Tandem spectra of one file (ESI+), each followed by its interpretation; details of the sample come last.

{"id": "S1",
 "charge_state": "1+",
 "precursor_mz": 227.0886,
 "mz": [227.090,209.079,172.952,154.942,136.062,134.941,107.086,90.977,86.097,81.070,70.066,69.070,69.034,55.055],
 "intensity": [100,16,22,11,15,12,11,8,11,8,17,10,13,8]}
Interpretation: Losses from the precursor: H2O to 209.079. Small ions: 81.070 C6H9+, 69.070 C5H9+, 69.034 C4H5O+, 55.055 C4H7+. Retention 1.2 min.

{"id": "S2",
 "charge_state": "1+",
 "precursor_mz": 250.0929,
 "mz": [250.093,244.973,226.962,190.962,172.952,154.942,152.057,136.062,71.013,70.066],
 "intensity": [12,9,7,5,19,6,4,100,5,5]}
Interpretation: Ion formula probably C10H12N5O3+. Another ion of the same compound would help confirm this. (p = 0.85). Retention 1.2 min.
Annotated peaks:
70.066: C4H8N+
71.013: C3H3O2+
136.062: C5H6N5+
250.093: precursor

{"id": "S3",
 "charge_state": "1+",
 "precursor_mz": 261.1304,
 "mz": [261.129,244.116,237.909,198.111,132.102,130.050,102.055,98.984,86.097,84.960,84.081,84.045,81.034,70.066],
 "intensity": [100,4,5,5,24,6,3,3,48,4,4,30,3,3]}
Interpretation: Likely inorganic or metal-containing ion. A better scan would help confirm this. (p = 0.78). Retention 1.5 min.

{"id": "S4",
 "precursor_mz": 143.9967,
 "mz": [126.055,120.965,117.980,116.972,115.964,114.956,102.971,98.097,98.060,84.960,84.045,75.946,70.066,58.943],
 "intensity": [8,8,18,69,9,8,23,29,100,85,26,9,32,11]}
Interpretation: Likely calcium adduct ion: CaC4H5N2Na+. A better scan would help confirm this. (p = 0.78). Retention 1.6 min.

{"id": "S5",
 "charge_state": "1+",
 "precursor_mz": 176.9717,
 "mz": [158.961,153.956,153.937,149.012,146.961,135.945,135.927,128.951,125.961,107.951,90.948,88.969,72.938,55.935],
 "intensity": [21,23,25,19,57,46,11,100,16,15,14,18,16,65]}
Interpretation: Likely inorganic or metal-containing ion. (p = 0.80). Retention 1.6 min.

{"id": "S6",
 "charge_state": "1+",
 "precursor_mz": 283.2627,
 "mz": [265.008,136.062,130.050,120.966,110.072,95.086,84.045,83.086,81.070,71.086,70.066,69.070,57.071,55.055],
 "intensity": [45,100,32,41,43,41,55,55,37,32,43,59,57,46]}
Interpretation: Small ions: 110.072 C5H8N3+, 95.086 C7H11+, 83.086 C6H11+, 81.070 C6H9+, 71.086 C5H11+, 70.066 C4H8N+, 69.070 C5H9+, 57.071 C4H9+, 55.055 C4H7+. Retention 1.4 min.

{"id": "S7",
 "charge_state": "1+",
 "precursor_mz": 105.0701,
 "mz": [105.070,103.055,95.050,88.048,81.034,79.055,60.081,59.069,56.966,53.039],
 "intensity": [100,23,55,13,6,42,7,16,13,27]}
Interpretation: Composition C8H9+; not identified further. Retention 1.4 min.

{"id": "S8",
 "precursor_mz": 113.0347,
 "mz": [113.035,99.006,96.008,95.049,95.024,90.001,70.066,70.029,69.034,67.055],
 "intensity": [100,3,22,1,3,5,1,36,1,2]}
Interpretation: [M+H]+ of C4H4N2O2; best candidate, uncertain: Uracil, O=c1cc[nH]c(=O)[nH]1. Class: Diazines. (p = 0.66). Retention 1.6 min.
Annotated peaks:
70.029: C3H4NO+
95.024: C4H3N2O+
96.008: C4H2NO2+
113.035: precursor
Chance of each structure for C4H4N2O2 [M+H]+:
0.66 Uracil, O=c1cc[nH]c(=O)[nH]1
0.34 none of these

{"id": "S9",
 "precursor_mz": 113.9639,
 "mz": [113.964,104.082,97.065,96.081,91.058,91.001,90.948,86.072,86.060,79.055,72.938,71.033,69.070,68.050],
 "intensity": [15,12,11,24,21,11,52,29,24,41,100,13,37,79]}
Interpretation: Likely iron adduct ion: FeC2H4NO+. (p = 0.97). Retention 1.3 min.

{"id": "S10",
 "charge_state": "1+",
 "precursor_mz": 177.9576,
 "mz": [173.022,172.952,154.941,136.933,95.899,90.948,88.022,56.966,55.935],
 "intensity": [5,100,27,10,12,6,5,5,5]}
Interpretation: Likely inorganic or metal-containing ion. (p = 0.80). Retention 1.4 min.

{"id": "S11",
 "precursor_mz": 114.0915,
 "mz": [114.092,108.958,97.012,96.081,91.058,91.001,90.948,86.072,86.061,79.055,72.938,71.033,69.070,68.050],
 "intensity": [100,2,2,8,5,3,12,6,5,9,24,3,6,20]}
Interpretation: [M+H]+ of C6H11NO; best candidate, uncertain: Caprolactam, OC1=NCCCCC1. Retention 1.3 min.

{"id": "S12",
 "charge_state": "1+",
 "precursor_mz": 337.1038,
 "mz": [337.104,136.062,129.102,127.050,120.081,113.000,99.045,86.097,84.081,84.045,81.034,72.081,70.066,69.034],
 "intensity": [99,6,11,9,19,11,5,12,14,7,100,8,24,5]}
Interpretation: Small ions: 127.050 C5H7N2O2+, 120.081 C8H10N+, 99.045 C5H7O2+, 86.097 C5H12N+, 84.081 C5H10N+, 84.045 C4H6NO+, 81.034 C5H5O+, 72.081 C4H10N+, 70.066 C4H8N+, 69.034 C4H5O+. Ranked ion formulas (unconfirmed): C16H13N6O3+, score 0.23. Retention 1.2 min.

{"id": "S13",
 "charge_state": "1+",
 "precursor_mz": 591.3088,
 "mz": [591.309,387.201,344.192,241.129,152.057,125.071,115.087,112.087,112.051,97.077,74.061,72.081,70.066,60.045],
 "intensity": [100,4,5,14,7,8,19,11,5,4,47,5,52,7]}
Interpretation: Small ions: 125.071 C6H9N2O+, 115.087 C5H11N2O+, 112.051 C4H6N3O+, 97.077 C5H9N2+, 74.061 C3H8NO+, 72.081 C4H10N+, 70.066 C4H8N+, 60.045 C2H6NO+. Retention 1.4 min.

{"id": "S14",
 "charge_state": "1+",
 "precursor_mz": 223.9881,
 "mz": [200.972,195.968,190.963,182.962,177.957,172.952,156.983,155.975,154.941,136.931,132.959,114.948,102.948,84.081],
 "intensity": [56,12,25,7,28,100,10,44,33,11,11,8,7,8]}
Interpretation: Likely inorganic or metal-containing ion. (p = 0.80). Retention 1.6 min.

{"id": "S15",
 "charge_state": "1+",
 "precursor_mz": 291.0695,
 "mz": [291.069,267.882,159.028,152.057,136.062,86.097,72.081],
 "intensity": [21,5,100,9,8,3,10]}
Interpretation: [M+Na]+ of C10H12N4O5; best candidate, uncertain: Inosine, O=c1nc[nH]c2c1ncn2C1OC(CO)C(O)C1O. Class: Purine nucleosides. (p = 0.68). Retention 1.4 min.
Annotated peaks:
72.081: C4H10N+
159.028: C5H4N4NaO+
291.069: precursor
Chance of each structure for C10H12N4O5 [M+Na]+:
0.68 Inosine, O=c1nc[nH]c2c1ncn2C1OC(CO)C(O)C1O
0.08 Allopurinol riboside, OCC1OC(n2ncc3c(O)ncnc32)C(O)C1O
0.24 none of these

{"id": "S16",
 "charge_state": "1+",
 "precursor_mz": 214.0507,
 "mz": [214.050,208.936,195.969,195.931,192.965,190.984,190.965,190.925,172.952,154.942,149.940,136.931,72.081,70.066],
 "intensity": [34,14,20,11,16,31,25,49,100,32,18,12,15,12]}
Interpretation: Ion formula probably C7H13NNaO3S+. Another ion of the same compound would help confirm this. Some main peaks are unassigned, so the spectrum may be mixed. Retention 1.3 min.

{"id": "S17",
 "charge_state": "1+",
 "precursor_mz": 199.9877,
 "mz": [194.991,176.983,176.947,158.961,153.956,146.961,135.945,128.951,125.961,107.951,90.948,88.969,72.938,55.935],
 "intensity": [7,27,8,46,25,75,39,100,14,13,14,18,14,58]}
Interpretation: Likely inorganic or metal-containing ion. (p = 0.80). Retention 1.1 min.

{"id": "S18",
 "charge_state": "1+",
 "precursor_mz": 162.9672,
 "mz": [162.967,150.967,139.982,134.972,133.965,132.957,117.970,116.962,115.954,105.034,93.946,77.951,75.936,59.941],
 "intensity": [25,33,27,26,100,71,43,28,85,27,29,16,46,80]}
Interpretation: Likely inorganic or metal-containing ion. (p = 0.80). Retention 1.1 min.

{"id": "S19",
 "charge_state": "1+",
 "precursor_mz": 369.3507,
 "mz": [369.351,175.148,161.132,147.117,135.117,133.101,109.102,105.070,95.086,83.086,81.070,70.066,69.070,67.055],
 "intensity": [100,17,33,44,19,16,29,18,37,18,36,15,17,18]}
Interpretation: Small ions: 161.132 C12H17+, 147.117 C11H15+, 135.117 C10H15+, 133.101 C10H13+, 109.102 C8H13+, 105.070 C8H9+, 95.086 C7H11+, 83.086 C6H11+, 81.070 C6H9+, 70.066 C4H8N+, 69.070 C5H9+, 67.055 C5H7+. Retention 1.1 min.

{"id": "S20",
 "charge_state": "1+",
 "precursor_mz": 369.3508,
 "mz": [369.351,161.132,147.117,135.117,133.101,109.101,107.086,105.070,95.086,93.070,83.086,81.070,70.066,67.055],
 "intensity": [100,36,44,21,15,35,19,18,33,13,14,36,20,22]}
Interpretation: Small ions: 161.132 C12H17+, 147.117 C11H15+, 135.117 C10H15+, 133.101 C10H13+, 109.101 C8H13+, 107.086 C8H11+, 105.070 C8H9+, 95.086 C7H11+, 93.070 C7H9+, 83.086 C6H11+, 81.070 C6H9+, 70.066 C4H8N+, 67.055 C5H7+. Retention 1.5 min.

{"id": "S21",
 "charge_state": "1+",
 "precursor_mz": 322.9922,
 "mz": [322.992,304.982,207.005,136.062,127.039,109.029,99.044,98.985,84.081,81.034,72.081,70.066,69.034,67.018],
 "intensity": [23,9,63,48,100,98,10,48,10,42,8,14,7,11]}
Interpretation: Small ions: 109.029 C6H5O2+, 99.044 C5H7O2+, 84.081 C5H10N+, 81.034 C5H5O+, 72.081 C4H10N+, 70.066 C4H8N+, 69.034 C4H5O+, 67.018 C4H3O+. Retention 1.2 min.

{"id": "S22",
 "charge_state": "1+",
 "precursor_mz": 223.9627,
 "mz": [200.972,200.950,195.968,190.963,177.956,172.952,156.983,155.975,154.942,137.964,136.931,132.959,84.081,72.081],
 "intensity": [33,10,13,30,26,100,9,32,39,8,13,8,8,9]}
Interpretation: Likely inorganic or metal-containing ion. (p = 0.80). Retention 1.2 min.

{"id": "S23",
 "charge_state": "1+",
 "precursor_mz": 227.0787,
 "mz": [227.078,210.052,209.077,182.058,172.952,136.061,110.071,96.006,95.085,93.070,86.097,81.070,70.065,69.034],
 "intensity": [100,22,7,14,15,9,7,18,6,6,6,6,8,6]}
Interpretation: Losses from the precursor: NH3 to 210.052, CH3NO to 182.058. Small ions: 110.071 C5H8N3+, 95.085 C7H11+, 93.070 C7H9+, 86.097 C5H12N+, 81.070 C6H9+, 70.065 C4H8N+, 69.034 C4H5O+. Retention 1.1 min.

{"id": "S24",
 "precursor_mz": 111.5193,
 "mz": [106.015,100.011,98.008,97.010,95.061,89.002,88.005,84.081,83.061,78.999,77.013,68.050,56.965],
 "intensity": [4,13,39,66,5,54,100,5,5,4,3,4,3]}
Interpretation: Unknown. Retention 1.1 min.

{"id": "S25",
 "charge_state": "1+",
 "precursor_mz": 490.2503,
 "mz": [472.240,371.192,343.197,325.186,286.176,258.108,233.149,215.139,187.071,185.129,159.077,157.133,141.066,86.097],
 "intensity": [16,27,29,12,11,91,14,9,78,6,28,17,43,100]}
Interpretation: Ion C20H36N5O9+, likely [M+H]+ of C20H35N5O9; structure open. (p = 0.77). Retention 1.4 min.
Annotated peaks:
86.097: C5H12N+
141.066: C6H9N2O2+
157.133: C8H17N2O+
159.077: C6H11N2O3+
185.129: C9H17N2O2+
187.071: C7H11N2O4+
215.139: C10H19N2O3+
233.149: C10H21N2O4+
258.108: C10H16N3O5+
286.176: C13H24N3O4+
325.186: C14H29O8+
371.192: C16H27N4O6+
472.240: C20H34N5O8+

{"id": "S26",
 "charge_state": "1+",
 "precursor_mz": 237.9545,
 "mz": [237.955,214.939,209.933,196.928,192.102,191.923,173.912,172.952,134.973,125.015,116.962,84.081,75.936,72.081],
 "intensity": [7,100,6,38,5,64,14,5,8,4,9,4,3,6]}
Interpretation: Likely inorganic or metal-containing ion. (p = 0.80). Retention 1.4 min.

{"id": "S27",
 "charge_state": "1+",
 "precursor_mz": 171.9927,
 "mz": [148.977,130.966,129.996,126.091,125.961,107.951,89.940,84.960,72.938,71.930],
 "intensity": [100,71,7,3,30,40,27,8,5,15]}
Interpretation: Likely inorganic or metal-containing ion. (p = 0.80). Retention 1.6 min.

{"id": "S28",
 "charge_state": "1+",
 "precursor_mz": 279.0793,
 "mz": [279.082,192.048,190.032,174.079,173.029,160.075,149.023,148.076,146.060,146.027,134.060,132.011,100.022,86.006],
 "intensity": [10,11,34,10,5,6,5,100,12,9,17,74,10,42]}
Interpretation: Likely O=C(O)C1CSC(Cc2c[nH]c3ccc(O)cc23)N1 (C13H14N2O3S, [M+H]+). Class: Carboxylic acids and derivatives. (p = 0.71). Retention 1.4 min.
Annotated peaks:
86.006: C3H4NS+
100.022: C4H6NS+
132.011: C4H6NO2S+ from *C1NC(C(=O)O)CS1
134.060: C8H8NO+ from *c1c[nH]c2ccc(O)cc12
146.027: C5H8NO2S+ from *CC1NC(C(=O)O)CS1
146.060: C9H8NO+ from *Cc1c[nH]c2ccc(O)cc12
148.076: C9H10NO+ from *Cc1c[nH]c2ccc(O)cc12
149.023: C8H5O3+
160.075: C10H10NO+
190.032: C10H8NOS+
192.048: C10H10NOS+
279.082: precursor
Chance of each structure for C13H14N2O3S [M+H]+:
0.71 O=C(O)C1CSC(Cc2c[nH]c3ccc(O)cc23)N1
0.29 none of these

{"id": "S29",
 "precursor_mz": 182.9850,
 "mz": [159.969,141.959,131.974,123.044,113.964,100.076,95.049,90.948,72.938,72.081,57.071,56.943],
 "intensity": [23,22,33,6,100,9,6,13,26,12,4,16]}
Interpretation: Likely inorganic or metal-containing ion. (p = 0.80). Retention 1.5 min.

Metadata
Sample origin: Golden Syrian hamster
Instrument: Q Exactive Plus
Material: spleen
Health: infected with Leishmania donovani
Method: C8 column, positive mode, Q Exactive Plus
Treatment: antibiotics
Dataset: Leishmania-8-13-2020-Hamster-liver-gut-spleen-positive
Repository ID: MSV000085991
